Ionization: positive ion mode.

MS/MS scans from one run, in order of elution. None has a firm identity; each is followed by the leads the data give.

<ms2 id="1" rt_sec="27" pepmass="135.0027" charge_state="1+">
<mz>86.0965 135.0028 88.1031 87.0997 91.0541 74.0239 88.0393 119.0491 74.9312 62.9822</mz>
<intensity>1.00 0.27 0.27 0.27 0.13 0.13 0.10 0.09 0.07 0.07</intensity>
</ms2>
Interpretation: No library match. No confident formula.

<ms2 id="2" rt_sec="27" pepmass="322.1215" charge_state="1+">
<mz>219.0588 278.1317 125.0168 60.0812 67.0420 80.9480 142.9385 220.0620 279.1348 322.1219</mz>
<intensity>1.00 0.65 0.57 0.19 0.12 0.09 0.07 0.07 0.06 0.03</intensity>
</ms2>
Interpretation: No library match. Tentative formulas, best first: C15H20N3O3S+ (71% of fragment height). The first would be C15H19N3O3S as [M+H]+. If C15H20N3O3S+: assigned ions: 278.1317 C14H20N3OS+, 219.0588 C11H11N2OS+, 125.0168 C5H5N2S+, 60.0812 C3H10N+. Losses from the precursor: CO2 to 278.1317.

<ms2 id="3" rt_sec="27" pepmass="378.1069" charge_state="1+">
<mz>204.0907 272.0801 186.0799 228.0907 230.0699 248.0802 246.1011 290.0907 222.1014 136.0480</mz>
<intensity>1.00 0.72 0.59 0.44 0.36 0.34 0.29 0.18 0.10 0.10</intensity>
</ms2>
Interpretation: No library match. No confident formula.

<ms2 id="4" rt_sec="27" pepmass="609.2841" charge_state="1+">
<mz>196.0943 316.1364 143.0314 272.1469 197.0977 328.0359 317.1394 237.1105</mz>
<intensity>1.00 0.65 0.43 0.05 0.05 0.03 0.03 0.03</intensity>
<ann>"C8H15NNaO3+" "C12H23NNaO7+" "C4H8NaO4+" "C11H23NNaO5+" "" "" "" ""</ann>
</ms2>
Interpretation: Best ion formula, uncertain: C24H46N2NaO14+. Estimated probability 0.73.

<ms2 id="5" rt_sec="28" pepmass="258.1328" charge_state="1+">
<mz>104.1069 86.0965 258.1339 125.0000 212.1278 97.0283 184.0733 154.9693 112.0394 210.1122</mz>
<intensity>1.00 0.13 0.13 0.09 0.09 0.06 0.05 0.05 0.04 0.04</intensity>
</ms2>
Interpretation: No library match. Tentative formulas, best first: C12H20NO5+ (72% of fragment height). Fragments with one fitting formula: 104.1069 C5H14NO+, 97.0283 C5H5O2+, 86.0965 C5H12N+. Possible markers: 104.1069 (choline).

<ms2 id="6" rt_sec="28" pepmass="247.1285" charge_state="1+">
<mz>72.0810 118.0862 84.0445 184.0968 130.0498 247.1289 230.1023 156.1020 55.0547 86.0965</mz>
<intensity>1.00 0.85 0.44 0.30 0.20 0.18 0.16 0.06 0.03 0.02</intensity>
<ann>"C4H10N+ valine immonium" "C5H12NO2+ (piece *NC(C(=O)O)C(C)C)" "C4H6NO+" "C9H14NO3+ loss of CH5NO2" "C5H8NO3+ (piece *C(=O)CCC(N)C(=O)O)" "C10H19N2O5+ (precursor)" "C10H16NO5+ loss of NH3" "C8H14NO2+ loss of C2H5NO3" "" ""</ann>
</ms2>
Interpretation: [M+H]+ of C10H18N2O5, probably gamma-glutamylvaline, CC(C)C(NC(=O)CCC(N)C(=O)O)C(=O)O. Estimated probability 0.71.
Candidates for C10H18N2O5 [M+H]+, with the chance of each: gamma-glutamylvaline, CC(C)C(NC(=O)CCC(N)C(=O)O)C(=O)O 71%; 2-amino-5-[[(1S)-1-carboxybutyl]amino]-5-oxopentanoic acid, CCCC(NC(=O)CCC(N)C(=O)O)C(=O)O 4%; not listed 25%

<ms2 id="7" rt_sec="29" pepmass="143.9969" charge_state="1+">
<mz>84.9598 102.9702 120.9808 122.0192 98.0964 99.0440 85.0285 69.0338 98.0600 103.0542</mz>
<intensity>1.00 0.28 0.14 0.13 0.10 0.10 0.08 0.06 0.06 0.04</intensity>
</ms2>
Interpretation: Reads as inorganic or metal-containing ion. Estimated probability 0.80.

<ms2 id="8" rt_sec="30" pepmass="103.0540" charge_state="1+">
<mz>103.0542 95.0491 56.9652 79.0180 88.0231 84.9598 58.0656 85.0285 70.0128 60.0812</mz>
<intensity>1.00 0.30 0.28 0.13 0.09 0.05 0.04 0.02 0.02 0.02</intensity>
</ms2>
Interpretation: Best ion formula, uncertain: C8H7+. May be an in-source fragment.

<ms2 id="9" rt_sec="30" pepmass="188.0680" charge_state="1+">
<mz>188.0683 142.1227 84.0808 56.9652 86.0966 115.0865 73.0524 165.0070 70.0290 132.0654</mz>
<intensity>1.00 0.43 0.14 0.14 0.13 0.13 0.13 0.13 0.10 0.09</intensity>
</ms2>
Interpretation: Composition C9H11NNaO2+; not identified further. This ion alone may not settle the call.

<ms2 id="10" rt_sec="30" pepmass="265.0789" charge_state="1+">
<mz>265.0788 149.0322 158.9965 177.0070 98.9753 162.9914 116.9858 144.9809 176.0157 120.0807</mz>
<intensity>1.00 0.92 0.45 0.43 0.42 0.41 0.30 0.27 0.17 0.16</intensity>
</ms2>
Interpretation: [M+Na]+ of C10H14N2O5, probably Thymidine, Cc1cn(C2CC(O)C(CO)O2)c(=O)[nH]c1=O.

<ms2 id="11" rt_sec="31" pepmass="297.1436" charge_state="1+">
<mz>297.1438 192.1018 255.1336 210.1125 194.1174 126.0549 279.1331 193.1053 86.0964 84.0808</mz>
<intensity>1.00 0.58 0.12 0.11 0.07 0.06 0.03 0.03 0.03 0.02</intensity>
<ann>"C14H21N2O5+ (precursor)" "C11H14NO2+" "C12H19N2O4+ loss of C2H2O" "C11H16NO3+ loss of C3H5NO2" "C11H16NO2+" "C6H8NO2+" "C14H19N2O4+ loss of H2O" "" "C5H12N+" ""</ann>
</ms2>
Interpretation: Likely formula C14H20N2O5 ([M+H]+, ion C14H21N2O5+). Estimated probability 0.86.
Candidates for C14H20N2O5 [M+H]+, with the chance of each: CC(=O)NC(CCCCn1cc(O)c(=O)cc1C)C(=O)O (in silico) 10%; CC(=O)NC(CCCCn1ccc(=O)c(O)c1C)C(=O)O (in silico) 5%; CC(=O)NC(CCCCNCC(=O)c1ccco1)C(=O)O (in silico) 3%; not listed 82%

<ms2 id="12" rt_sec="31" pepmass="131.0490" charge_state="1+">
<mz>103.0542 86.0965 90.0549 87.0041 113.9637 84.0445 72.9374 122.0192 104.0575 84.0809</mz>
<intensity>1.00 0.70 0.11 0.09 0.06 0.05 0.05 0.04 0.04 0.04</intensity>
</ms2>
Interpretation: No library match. No confident formula. Losses from the precursor: CO to 103.0542. Fragments with one fitting formula: 103.0542 C8H7+.

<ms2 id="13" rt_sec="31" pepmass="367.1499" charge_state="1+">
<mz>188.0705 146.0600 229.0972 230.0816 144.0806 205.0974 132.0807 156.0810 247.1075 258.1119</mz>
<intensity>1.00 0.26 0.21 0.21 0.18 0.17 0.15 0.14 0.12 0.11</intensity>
<ann>"C11H10NO2+" "C9H8NO+" "C13H13N2O2+" "C13H12NO3+" "C10H10N+" "C11H13N2O2+" "C9H10N+" "C11H10N+" "C13H15N2O3+" "C15H16NO3+"</ann>
</ms2>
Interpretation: [M+H]+ of C17H22N2O7; best candidate, uncertain: Tryptophan 2-C-mannoside, NC(Cc1c(C2OC(CO)C(O)C(O)C2O)[nH]c2ccccc12)C(=O)O. Estimated probability 0.52.
Candidates for C17H22N2O7 [M+H]+, with the chance of each: Tryptophan 2-C-mannoside, NC(Cc1c(C2OC(CO)C(O)C(O)C2O)[nH]c2ccccc12)C(=O)O 52%; 1-beta-D-Glucopyranosyl-L-tryptophan, NC(Cc1cn(C2OC(CO)C(O)C(O)C2O)c2ccccc12)C(=O)O 17%; not listed 31%

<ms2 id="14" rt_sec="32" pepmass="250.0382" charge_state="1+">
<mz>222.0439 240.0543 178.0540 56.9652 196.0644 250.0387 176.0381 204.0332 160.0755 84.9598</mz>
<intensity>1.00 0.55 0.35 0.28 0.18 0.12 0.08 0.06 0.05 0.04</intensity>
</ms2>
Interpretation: Reads as calcium adduct ion (CaC10H12NO4+). Estimated probability 0.94.

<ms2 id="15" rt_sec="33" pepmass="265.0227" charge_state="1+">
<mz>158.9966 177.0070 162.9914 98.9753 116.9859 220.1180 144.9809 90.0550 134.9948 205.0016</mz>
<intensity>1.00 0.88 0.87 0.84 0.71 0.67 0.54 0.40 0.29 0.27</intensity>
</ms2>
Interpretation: Reads as calcium adduct ion (CaC7H13O8+). A better scan would help confirm this. Estimated probability 0.90.

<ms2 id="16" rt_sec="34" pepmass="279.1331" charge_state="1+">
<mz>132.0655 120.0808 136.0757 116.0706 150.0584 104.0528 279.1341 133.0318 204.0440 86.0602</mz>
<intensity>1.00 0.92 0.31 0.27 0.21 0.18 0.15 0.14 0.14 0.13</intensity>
<ann>"C5H10NO3+" "C8H10N+" "C8H10NO+" "C5H10NO2+" "" "" "C14H19N2O4+ (precursor)" "" "" "C4H8NO+"</ann>
</ms2>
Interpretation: Tentatively NC(Cc1ccccc1)C(=O)N1CC(O)CC1C(=O)O or a related isomer (C14H18N2O4, [M+H]+). Estimated probability 0.61.
Candidates for C14H18N2O4 [M+H]+, with the chance of each: NC(Cc1ccccc1)C(=O)N1CC(O)CC1C(=O)O 61%; not listed 39%

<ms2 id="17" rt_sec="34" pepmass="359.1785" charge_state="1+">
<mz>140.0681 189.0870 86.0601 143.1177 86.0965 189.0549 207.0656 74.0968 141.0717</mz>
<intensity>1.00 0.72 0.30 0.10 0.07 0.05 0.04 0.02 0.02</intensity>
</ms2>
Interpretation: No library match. Tentative formulas, best first: C14H28N2NaO7+ (87% of fragment height). Fragments with one fitting formula: 143.1177 C7H15N2O+, 86.0965 C5H12N+, 86.0601 C4H8NO+.

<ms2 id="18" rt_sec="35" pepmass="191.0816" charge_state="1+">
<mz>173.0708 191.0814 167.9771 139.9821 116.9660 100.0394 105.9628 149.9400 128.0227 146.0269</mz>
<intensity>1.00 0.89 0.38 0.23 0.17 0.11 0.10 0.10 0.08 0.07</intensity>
<ann>"C10H9N2O+ loss of H2O" "C10H11N2O2+ (precursor)" "" "" "" "C4H6NO2+ loss of C6H5N" "" "" "" ""</ann>
</ms2>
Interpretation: Best ion formula, uncertain: C10H11N2O2+. Estimated probability 0.61.

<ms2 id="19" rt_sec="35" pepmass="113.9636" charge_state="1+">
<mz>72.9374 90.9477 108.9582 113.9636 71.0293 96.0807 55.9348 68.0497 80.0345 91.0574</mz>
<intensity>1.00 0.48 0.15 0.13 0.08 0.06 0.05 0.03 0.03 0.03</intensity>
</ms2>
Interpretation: Reads as iron adduct ion (FeC2H4NO+). Estimated probability 0.97.

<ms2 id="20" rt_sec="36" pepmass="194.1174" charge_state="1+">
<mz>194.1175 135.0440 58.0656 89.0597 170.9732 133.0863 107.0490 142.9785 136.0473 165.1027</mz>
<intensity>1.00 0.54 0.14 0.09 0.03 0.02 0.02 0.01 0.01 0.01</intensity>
<ann>"C11H16NO2+ (precursor)" "C8H7O2+ loss of C3H9N" "C3H8N+" "" "" "" "C7H7O+ loss of C4H9NO" "" "" ""</ann>
</ms2>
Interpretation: [M]+ of C11H16NO2; best candidate, uncertain: (4-carboxyphenyl)methyl-trimethylazanium, C[N+](C)(C)Cc1ccc(C(=O)O)cc1. Estimated probability 0.56.
Candidates for C11H16NO2 [M]+, with the chance of each: (4-carboxyphenyl)methyl-trimethylazanium, C[N+](C)(C)Cc1ccc(C(=O)O)cc1 56%; (3-carboxyphenyl)methyl-trimethylazanium, C[N+](C)(C)Cc1cccc(C(=O)O)c1 6%; not listed 38%

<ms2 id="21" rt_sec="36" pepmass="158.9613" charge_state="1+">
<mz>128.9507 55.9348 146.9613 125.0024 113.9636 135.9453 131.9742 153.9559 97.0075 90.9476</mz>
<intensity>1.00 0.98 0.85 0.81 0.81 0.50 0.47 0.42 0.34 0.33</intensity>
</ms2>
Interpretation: Reads as inorganic or metal-containing ion. Estimated probability 0.80.

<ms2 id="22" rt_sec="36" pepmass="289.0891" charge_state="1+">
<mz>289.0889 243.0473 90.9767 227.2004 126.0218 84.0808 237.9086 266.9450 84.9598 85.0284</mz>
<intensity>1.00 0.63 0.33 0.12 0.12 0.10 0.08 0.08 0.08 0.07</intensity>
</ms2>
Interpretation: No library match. No confident formula. Losses from the precursor: C2H6O to 243.0473. Fragments with one fitting formula: 85.0284 C4H5O2+, 84.0808 C5H10N+. Possible markers: 84.0808 (lysine or pipecolate immonium).

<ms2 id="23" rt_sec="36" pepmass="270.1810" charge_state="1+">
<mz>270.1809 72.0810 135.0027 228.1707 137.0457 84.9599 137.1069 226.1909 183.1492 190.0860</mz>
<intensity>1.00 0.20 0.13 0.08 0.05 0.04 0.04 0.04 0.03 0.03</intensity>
<ann>"C13H24N3O3+ (precursor)" "C4H10N+" "" "C11H22N3O2+ loss of C2H2O" "" "" "C8H13N2+" "C12H24N3O+ loss of CO2" "C10H19N2O+ loss of C3H5NO2" ""</ann>
</ms2>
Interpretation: Best ion formula, uncertain: C13H24N3O3+. This ion alone may not settle the call. Estimated probability 0.79.

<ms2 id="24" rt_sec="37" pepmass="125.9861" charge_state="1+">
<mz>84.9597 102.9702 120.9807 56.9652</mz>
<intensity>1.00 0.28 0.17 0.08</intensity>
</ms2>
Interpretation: Reads as calcium adduct ion (CaC3H4NO2+). Estimated probability 0.65.

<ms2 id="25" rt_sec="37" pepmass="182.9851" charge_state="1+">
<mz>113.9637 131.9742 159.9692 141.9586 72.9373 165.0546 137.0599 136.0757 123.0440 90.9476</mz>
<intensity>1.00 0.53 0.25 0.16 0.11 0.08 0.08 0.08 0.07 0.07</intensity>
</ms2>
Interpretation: Reads as inorganic or metal-containing ion. Estimated probability 0.80.

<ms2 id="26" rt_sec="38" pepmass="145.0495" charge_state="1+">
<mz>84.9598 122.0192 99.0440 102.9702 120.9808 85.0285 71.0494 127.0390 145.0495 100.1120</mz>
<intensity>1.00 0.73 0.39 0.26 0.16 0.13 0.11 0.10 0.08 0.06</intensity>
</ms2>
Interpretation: Best ion formula, uncertain: C6H9O4+. Much of the strong signal is not assigned to this ion.

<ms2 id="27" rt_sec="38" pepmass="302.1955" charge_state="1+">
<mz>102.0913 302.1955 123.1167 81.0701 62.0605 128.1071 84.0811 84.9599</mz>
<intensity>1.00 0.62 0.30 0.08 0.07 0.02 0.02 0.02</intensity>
<ann>"C5H12NO+" "C15H28NO5+ (precursor)" "C9H15+" "C6H9+" "C2H8NO+" "" "" ""</ann>
</ms2>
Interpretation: [M+H]+ of C15H27NO5; best candidate, uncertain: CC1(C)CC(OC(=O)CCC(=O)O)CC(C)(C)N1CCO. Estimated probability 0.65.
Candidates for C15H27NO5 [M+H]+, with the chance of each: CC1(C)CC(OC(=O)CCC(=O)O)CC(C)(C)N1CCO 65%; CC1(C)CC(O)CC(C)(C)N1CCOC(=O)CCC(=O)O 5%; CCON1C(C)(C)CC(OC(=O)CCC(=O)O)CC1(C)C 4%; CC(O)N1C(C)(C)CC(OC(=O)CCC(=O)O)CC1(C)C 3%; not listed 23%

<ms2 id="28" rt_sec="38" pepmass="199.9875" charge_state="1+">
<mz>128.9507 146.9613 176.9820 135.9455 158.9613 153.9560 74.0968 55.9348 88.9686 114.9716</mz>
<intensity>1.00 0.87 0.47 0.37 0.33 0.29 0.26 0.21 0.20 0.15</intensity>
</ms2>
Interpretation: Reads as inorganic or metal-containing ion. Estimated probability 0.80.

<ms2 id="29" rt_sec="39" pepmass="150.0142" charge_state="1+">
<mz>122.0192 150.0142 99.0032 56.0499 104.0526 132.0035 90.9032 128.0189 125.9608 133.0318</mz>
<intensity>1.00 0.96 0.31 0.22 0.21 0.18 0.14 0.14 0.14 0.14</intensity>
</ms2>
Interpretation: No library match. No confident formula. Losses from the precursor: H2O to 132.0035, CO to 122.0192.

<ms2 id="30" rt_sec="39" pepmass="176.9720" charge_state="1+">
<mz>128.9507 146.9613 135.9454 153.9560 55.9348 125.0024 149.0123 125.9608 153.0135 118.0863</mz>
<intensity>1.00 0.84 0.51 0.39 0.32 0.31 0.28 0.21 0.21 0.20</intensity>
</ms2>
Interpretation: Reads as inorganic or metal-containing ion. Estimated probability 0.80.

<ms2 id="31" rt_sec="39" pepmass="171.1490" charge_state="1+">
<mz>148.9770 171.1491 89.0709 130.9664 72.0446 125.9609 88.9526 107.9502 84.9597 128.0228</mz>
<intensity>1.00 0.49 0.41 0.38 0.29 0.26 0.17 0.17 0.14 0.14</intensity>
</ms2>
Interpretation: Best ion formula, uncertain: C9H19N2O+. Much of the strong signal is not assigned to this ion.

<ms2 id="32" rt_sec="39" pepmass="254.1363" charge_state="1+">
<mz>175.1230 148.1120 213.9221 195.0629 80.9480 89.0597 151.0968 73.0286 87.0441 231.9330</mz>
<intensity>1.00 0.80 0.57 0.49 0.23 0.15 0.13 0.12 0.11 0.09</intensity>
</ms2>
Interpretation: Composition C11H21NNaO4+; not identified further. A better scan would help confirm this.

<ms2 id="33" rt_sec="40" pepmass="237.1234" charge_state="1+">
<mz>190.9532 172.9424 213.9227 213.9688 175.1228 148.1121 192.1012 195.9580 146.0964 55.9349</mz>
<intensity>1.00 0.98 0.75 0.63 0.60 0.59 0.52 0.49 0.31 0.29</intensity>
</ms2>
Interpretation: Composition C12H17N2O3+; not identified further. A better scan would help confirm this. Much of the strong signal is not assigned to this ion.

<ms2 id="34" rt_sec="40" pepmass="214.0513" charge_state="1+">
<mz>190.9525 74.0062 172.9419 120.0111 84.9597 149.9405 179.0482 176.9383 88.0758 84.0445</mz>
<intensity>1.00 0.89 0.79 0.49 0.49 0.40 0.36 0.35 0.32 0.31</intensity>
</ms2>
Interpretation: Best ion formula, uncertain: C7H13NNaO3S+. This ion alone may not settle the call.
